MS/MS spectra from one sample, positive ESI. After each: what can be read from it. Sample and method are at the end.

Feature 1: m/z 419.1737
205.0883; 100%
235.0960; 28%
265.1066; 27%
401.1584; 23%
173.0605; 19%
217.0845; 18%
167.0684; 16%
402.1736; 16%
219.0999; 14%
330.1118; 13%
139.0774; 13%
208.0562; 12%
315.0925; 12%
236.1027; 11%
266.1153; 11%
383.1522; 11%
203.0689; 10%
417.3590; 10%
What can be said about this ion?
Losses from the precursor: 2 H2O to 383.1522. Candidate ion formulas, none certain: C20H27N4O4S+ (86% of fragment height). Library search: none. Elutes at 218 s.

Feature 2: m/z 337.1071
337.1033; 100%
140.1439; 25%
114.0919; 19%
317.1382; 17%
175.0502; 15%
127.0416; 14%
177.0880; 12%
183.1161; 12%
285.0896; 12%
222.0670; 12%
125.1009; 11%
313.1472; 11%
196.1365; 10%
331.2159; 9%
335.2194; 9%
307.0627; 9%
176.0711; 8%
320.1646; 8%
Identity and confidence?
Ion formula probably C18H18NaO5+. This ion alone may not settle the call. Elutes at 218 s.

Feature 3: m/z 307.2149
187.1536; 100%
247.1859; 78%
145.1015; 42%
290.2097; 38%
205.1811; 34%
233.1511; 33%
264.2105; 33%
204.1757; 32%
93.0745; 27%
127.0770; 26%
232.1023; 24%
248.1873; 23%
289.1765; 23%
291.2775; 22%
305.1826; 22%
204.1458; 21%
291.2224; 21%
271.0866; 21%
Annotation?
Losses from the precursor: HNCO to 264.2105. By mass alone: 145.1015 C11H13+. Formula: undetermined. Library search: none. Elutes at 222 s.

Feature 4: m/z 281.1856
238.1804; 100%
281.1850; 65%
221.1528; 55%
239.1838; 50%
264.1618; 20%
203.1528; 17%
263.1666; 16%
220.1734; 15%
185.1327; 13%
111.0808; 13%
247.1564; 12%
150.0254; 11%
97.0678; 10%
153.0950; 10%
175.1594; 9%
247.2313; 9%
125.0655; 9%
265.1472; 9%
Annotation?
Likely formula C15H24N2O3 ([M+H]+, ion C15H25N2O3+). (p = 0.84). Elutes at 223 s.
Assigned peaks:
111.0808 = C7H11O+
185.1327 = C14H17+ loss of CH8N2O3
203.1528 = C13H19N2+ loss of C2H6O3
221.1528 = C14H21O2+ loss of CH4N2O
238.1804 = C14H24NO2+ loss of HNCO
281.1850 = precursor

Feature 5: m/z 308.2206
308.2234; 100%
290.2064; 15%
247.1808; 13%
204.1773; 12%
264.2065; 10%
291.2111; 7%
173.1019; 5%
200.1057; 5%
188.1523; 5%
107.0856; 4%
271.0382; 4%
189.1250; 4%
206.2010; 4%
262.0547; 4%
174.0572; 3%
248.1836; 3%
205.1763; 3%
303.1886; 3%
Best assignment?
Ion formula C18H30NO3+; adduct and structure open. This scan alone may not settle the call. Elutes at 223 s.

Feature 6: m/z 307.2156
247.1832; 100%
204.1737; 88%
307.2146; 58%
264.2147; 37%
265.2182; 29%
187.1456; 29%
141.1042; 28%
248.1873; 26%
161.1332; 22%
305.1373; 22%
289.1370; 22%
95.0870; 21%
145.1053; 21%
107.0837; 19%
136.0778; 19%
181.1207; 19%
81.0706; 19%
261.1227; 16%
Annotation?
By mass alone: 161.1332 C12H17+, 81.0706 C6H9+. Formula: undetermined. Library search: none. Elutes at 226 s.

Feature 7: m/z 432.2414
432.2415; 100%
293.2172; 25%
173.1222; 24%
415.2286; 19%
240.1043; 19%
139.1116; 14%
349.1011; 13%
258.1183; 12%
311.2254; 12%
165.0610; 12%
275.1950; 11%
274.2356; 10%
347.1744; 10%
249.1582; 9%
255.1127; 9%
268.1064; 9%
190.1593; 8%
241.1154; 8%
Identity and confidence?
Formula: undetermined. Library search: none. Elutes at 226 s.

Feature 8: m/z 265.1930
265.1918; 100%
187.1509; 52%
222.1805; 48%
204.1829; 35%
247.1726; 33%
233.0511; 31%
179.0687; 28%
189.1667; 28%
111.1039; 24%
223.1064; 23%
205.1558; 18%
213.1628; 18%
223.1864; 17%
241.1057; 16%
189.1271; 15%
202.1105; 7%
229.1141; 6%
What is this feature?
Ion formula probably C15H25N2O2+. This scan alone may not settle the call. Much of the strong signal is not assigned to this ion. Elutes at 226 s.

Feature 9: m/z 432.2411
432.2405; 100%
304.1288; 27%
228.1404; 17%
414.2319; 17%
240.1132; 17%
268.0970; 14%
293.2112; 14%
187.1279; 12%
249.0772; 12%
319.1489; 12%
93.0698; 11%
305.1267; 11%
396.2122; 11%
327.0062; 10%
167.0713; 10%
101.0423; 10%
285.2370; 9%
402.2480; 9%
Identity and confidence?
Losses from the precursor: H2O to 414.2319. By mass alone: 93.0698 C7H9+. Formula: undetermined. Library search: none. Elutes at 227 s.

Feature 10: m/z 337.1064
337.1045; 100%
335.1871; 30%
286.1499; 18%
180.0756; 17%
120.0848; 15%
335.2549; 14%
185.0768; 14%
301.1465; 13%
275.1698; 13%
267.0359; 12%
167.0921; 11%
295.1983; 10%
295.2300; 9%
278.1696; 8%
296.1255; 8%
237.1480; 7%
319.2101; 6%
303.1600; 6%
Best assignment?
Ion formula probably C18H18NaO5+. This ion alone may not settle the call. Elutes at 230 s.

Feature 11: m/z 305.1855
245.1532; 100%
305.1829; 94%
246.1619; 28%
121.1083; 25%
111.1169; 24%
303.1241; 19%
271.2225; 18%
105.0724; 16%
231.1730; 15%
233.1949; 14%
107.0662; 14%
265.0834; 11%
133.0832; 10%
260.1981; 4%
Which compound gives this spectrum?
By mass alone: 111.1169 C8H15+. Candidate ion formulas, none certain: C17H25N2O3+ (42% of fragment height). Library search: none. Elutes at 231 s.

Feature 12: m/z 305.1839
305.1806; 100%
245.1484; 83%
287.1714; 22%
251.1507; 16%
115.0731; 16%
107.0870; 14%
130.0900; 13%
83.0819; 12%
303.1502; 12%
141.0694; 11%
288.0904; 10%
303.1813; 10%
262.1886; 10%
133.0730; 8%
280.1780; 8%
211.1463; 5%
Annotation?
Losses from the precursor: 3 H2O to 251.1507. By mass alone: 141.0694 C11H9+. Formula: undetermined. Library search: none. Elutes at 231 s.

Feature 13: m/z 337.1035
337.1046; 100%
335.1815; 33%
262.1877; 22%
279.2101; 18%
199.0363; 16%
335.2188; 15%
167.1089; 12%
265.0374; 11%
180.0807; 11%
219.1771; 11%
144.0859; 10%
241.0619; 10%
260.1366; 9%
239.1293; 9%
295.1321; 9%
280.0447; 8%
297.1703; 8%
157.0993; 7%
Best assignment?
Ion formula probably C18H18NaO5+. This ion alone may not settle the call. Much of the strong signal is not assigned to this ion. Elutes at 232 s.

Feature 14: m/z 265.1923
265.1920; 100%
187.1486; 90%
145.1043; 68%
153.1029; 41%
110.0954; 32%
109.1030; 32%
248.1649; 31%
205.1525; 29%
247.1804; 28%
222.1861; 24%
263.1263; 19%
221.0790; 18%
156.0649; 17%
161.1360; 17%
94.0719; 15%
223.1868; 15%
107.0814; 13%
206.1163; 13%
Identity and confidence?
Ion formula C15H25N2O2+; adduct and structure open. This scan alone may not settle the call. (p = 0.97). Elutes at 234 s.
Assigned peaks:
107.0814 = C3H11N2O2+
110.0954 = C7H12N+
153.1029 = C8H13N2O+
187.1486 = C14H19+ loss of CH6N2O2
206.1163 = C12H16NO2+ loss of C3H9N
222.1861 = C14H24NO+ loss of HNCO
247.1804 = C15H23N2O+ loss of H2O
248.1649 = C15H22NO2+ loss of NH3
265.1920 = precursor

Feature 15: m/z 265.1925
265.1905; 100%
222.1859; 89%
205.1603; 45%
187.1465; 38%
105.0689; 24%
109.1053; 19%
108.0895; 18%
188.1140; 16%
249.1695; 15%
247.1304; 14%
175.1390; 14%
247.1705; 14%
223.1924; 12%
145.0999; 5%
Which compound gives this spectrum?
Ion formula C15H25N2O2+; adduct and structure open. This scan alone may not settle the call. (p = 0.91). Elutes at 238 s.
Assigned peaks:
105.0689 = C8H9+
145.0999 = C11H13+
187.1465 = C14H19+ loss of CH6N2O2
222.1859 = C14H24NO+ loss of HNCO
265.1905 = precursor

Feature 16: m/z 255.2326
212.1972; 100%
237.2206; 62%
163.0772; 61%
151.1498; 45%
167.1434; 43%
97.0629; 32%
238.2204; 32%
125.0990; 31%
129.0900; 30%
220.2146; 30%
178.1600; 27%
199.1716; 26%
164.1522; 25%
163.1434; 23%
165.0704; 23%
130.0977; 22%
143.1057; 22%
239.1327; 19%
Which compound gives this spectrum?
Ion formula probably C16H31O2+. Much of the strong signal is not assigned to this ion. Elutes at 242 s.

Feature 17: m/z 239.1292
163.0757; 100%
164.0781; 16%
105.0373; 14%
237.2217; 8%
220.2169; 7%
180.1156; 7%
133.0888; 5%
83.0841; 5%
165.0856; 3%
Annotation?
Likely formula C13H18O4 ([M+H]+, ion C13H19O4+). Likely class: Benzene and substituted derivatives. This scan alone may not settle the call. (p = 0.89). Elutes at 243 s.
Possible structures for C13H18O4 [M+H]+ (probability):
1-(2-hydroxypropoxy)propan-2-yl benzoate, CC(O)COCC(C)OC(=O)c1ccccc1, p=0.16
1-(1-hydroxypropan-2-yloxy)propan-2-yl benzoate, CC(CO)OCC(C)OC(=O)c1ccccc1, p=0.07
2-(2-hydroxypropoxy)propyl benzoate, CC(O)COC(C)COC(=O)c1ccccc1, p=0.07
3-(3-hydroxypropoxy)propyl benzoate, O=C(OCCCOCCCO)c1ccccc1, p=0.05
2-(1-hydroxypropan-2-yloxy)propyl benzoate, CC(CO)OC(C)COC(=O)c1ccccc1, p=0.04
not listed, p=0.61
Assigned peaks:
83.0841 = C6H11+
163.0757 = C10H11O2+ loss of C3H8O2

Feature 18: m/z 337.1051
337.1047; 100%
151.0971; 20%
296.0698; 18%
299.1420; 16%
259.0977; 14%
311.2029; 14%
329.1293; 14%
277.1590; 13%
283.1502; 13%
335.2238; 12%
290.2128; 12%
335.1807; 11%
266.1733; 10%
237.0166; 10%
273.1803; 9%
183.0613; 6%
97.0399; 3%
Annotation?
Ion formula probably C18H18NaO5+. This ion alone may not settle the call. Elutes at 243 s.

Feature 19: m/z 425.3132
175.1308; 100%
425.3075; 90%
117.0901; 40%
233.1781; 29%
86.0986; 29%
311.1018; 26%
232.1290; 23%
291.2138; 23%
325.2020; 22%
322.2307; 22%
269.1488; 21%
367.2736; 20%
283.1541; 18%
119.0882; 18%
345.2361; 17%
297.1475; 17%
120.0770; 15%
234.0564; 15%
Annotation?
Ion formula probably C21H45O8+. This scan alone may not settle the call. Much of the strong signal is not assigned to this ion. Elutes at 246 s.

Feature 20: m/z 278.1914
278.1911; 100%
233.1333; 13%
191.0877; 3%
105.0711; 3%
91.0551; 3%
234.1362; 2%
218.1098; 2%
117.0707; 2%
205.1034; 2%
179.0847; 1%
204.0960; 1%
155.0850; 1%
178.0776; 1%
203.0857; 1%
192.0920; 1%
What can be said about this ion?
Ion formula probably C20H24N+. This scan alone may not settle the call. (p = 0.88). Elutes at 247 s.
Assigned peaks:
91.0551 = C7H7+
117.0707 = C9H9+
155.0850 = C12H11+
179.0847 = C14H11+ loss of C6H13N
233.1333 = C18H17+ loss of C2H7N
278.1911 = precursor

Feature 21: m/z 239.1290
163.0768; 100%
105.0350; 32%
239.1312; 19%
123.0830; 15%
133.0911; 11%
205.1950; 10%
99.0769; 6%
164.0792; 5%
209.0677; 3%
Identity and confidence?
Ion formula probably C13H19O4+. This scan alone may not settle the call. Elutes at 248 s.

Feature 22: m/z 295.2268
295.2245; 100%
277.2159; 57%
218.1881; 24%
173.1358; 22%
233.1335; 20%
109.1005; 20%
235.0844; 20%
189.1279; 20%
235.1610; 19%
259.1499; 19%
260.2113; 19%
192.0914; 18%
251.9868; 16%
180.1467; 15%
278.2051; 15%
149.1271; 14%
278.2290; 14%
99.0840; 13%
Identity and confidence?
Ion formula C18H31O3+; adduct and structure open. Elutes at 251 s.

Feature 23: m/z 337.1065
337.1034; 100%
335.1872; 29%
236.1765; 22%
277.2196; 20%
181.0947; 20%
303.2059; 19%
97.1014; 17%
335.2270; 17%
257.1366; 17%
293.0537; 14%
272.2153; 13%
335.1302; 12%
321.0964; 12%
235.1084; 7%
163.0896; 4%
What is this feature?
Ion formula probably C18H18NaO5+. This ion alone may not settle the call. Elutes at 253 s.

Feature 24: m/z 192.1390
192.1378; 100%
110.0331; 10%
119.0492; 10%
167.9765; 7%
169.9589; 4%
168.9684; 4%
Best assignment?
Ion formula probably C12H18NO+. Elutes at 253 s.

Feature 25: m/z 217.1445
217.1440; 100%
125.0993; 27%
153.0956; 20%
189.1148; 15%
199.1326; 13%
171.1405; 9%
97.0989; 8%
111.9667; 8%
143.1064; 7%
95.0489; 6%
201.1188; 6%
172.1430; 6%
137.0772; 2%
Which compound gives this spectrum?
Ion formula C11H21O4+; adduct and structure open. This scan alone may not settle the call. Elutes at 257 s.

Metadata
Organism or sample type: Homo sapiens
Instrument: maXis
Preparation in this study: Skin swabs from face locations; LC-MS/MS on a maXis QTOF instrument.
Material: facial skin swab
Time: day 14, 0 hours after use
Treatment: Colgate facial cleanser
Dataset: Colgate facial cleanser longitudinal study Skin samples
